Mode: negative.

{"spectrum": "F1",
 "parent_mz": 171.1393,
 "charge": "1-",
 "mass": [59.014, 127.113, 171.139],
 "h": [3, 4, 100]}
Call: Likely formula C10H20O2 ([M-H]-, ion C10H19O2-). This scan alone may not settle the call. RT = 53 s Energy setting: 77.
Chance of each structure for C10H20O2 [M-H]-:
  0.10 2-Ethylhexyl acetate, CCCCC(CC)COC(C)=O
  0.90 not listed
Annotated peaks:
  171.139 precursor
  127.113 C8H15O-
  59.014 C2H3O2-

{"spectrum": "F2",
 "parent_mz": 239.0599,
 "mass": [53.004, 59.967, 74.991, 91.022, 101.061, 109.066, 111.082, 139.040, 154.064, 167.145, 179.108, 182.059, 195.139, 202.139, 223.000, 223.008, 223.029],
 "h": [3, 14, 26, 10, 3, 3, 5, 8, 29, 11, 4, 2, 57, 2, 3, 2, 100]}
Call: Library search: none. No formula scored well. The spectrum may be mixed. RT = 50 s Energy setting: 77.

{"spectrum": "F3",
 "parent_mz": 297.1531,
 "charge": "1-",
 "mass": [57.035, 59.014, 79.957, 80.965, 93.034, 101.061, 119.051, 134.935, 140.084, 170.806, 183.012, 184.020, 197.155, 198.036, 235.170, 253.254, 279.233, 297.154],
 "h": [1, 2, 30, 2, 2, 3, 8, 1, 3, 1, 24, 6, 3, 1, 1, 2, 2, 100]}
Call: Tentatively 4-decan-3-ylbenzenesulfonic acid, CCCCCCCC(CC)c1ccc(S(=O)(=O)O)cc1 or a related isomer (C16H26O3S, [M-H]-). The spectrum may be mixed. RT = 52 s Energy setting: 77.
Chance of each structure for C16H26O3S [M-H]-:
  0.26 4-decan-3-ylbenzenesulfonic acid, CCCCCCCC(CC)c1ccc(S(=O)(=O)O)cc1
  0.13 4-decan-5-ylbenzenesulfonic acid, CCCCCC(CCCC)c1ccc(S(=O)(=O)O)cc1
  0.10 C10-LAS, CCCCCCC(CCC)c1ccc(S(=O)(=O)O)cc1
  0.09 4-decan-2-ylbenzenesulfonic acid, CCCCCCCCC(C)c1ccc(S(=O)(=O)O)cc1
  0.42 not listed
Annotated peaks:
  297.154 precursor
  197.155 C12H21O2-
  184.020 C8H8O3S-•
  183.012 C8H7O3S-
  119.051 C8H7O-
  101.061 C5H9O2-
  93.034 C6H5O-
  80.965 HO3S-
  59.014 C2H3O2-

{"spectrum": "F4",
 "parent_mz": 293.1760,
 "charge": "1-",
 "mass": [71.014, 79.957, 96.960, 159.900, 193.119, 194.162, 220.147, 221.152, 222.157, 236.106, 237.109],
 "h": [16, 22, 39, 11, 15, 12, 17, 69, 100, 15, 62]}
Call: Likely formula C17H26O4 ([M-H]-, ion C17H25O4-). Some main peaks are unassigned, so the spectrum may be mixed. RT = 54 s Energy setting: 77.

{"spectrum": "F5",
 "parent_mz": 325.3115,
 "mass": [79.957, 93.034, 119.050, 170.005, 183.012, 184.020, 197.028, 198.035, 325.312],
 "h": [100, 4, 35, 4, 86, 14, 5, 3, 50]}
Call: Best ion formula, uncertain: C21H41O2-. The spectrum may be mixed. RT = 50 s Energy setting: 77.

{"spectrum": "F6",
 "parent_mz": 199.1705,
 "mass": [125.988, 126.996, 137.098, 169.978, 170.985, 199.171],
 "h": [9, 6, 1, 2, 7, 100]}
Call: Ion formula C12H23O2-; adduct and structure open. RT = 52 s Energy setting: 77.

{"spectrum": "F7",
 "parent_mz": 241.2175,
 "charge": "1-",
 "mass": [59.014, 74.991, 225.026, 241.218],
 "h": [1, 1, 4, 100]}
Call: Best ion formula, uncertain: C15H29O2-. This scan alone may not settle the call. RT = 49 s Energy setting: 77.

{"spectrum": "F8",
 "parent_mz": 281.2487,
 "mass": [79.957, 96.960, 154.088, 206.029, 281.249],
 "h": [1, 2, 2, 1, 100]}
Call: Ion formula C18H33O2-; adduct and structure open. Possibly formed in the source. RT = 51 s Energy setting: 77.

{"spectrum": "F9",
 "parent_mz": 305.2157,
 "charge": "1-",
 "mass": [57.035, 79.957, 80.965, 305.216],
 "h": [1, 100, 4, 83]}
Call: Likely 1-Hexadecanesulfonic acid, CCCCCCCCCCCCCCCCS(=O)(=O)O or a close isomer (C16H34O3S, [M-H]-). Likely class: Organic sulfonic acids and derivatives. RT = 50 s Energy setting: 77.
Chance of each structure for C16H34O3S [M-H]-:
  0.80 1-Hexadecanesulfonic acid, CCCCCCCCCCCCCCCCS(=O)(=O)O
  0.20 not listed
Annotated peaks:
  305.216 precursor
  80.965 HO3S-

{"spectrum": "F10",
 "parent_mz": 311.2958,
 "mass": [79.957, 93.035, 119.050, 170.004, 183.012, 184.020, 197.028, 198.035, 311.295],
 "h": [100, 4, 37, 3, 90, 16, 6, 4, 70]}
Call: Likely formula C20H40O2 ([M-H]-, ion C20H39O2-). The spectrum may be mixed. RT = 50 s Energy setting: 77.

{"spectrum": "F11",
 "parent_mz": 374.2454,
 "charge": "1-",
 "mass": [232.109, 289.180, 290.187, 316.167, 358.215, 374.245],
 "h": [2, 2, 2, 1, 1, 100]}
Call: Tentatively CC(C)(C)C(=O)Nc1cc(NC(=O)C(C)(C)C)cc(NC(=O)C(C)(C)C)c1 (C21H33N3O3, [M-H]-). Likely class: Benzene and substituted derivatives. RT = 52 s Energy setting: 77.
Chance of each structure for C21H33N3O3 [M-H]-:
  0.65 CC(C)(C)C(=O)Nc1cc(NC(=O)C(C)(C)C)cc(NC(=O)C(C)(C)C)c1
  0.03 CC(C)(C)C(=O)Nc1ccc(NC(=O)C(C)(C)C)c(NC(=O)C(C)(C)C)c1
  0.32 not listed
Annotated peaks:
  374.245 precursor
  316.167 C17H22N3O3-
  290.187 C16H24N3O2-
  289.180 C16H23N3O2-•
  232.109 C12H14N3O2-

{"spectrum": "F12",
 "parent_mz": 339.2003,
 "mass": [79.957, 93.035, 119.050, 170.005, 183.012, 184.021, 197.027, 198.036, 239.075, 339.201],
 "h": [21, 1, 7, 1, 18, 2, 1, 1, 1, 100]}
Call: Probably not a sample metabolite as such: calcium adduct ion, CaC13H35N2O3S-. RT = 50 s Energy setting: 77.

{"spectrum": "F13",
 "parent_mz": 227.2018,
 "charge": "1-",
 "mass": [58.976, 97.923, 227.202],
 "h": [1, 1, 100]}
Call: Best ion formula, uncertain: C14H27O2-. This scan alone may not settle the call. RT = 51 s Energy setting: 77.

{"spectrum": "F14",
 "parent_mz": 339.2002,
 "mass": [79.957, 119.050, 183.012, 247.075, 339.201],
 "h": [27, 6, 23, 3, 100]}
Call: Probably not a sample metabolite as such: calcium adduct ion, CaC13H35N2O3S-. RT = 53 s Energy setting: 77.

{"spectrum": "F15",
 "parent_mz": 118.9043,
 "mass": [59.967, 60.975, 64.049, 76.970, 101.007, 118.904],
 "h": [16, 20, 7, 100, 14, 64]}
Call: Reads as inorganic or metal-containing ion. RT = 52 s Energy setting: 77.

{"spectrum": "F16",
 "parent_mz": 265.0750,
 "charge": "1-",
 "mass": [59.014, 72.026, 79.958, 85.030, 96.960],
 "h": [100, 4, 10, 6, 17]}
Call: Best ion formula, uncertain: C10H17O6S-. This scan alone may not settle the call. RT = 53 s Energy setting: 77.
Annotated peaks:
  96.960 HO4S-
  85.030 C4H5O2-
  59.014 C2H3O2-

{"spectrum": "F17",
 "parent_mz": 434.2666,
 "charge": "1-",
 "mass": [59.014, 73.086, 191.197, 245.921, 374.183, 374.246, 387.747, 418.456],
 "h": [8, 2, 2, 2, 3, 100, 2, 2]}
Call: Likely formula C21H33N3O3 ([M+CH3COO]-, ion C23H36N3O5-). RT = 49 s Energy setting: 77.
Chance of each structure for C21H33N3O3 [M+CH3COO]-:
  0.49 CC(C)(C)C(=O)Nc1cc(NC(=O)C(C)(C)C)cc(NC(=O)C(C)(C)C)c1
  0.04 N-[3,5-bis(3-methylbutanoylamino)phenyl]-3-methylbutanamide, CC(C)CC(=O)Nc1cc(NC(=O)CC(C)C)cc(NC(=O)CC(C)C)c1
  0.47 not listed
Annotated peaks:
  374.246 C21H32N3O3-
  59.014 C2H3O2-

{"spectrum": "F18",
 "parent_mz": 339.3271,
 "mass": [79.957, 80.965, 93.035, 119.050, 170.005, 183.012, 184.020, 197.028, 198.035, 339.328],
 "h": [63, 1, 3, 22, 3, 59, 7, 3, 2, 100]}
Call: Best ion formula, uncertain: C22H43O2-. The spectrum may be mixed. RT = 50 s Energy setting: 77.

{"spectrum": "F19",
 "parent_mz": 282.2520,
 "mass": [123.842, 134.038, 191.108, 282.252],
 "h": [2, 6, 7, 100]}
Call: Ion formula C18H33O2-; adduct and structure open. The selected precursor is its M+1 isotope peak. RT = 50 s Energy setting: 77.

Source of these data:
Sample origin: Escherichia coli
MS platform: Thermo Orbitrap Exploris 240
This injection: time: 4 h; strain: clinical isolate; treatment: untreated growth control; material: bacterial cell pellet
Title: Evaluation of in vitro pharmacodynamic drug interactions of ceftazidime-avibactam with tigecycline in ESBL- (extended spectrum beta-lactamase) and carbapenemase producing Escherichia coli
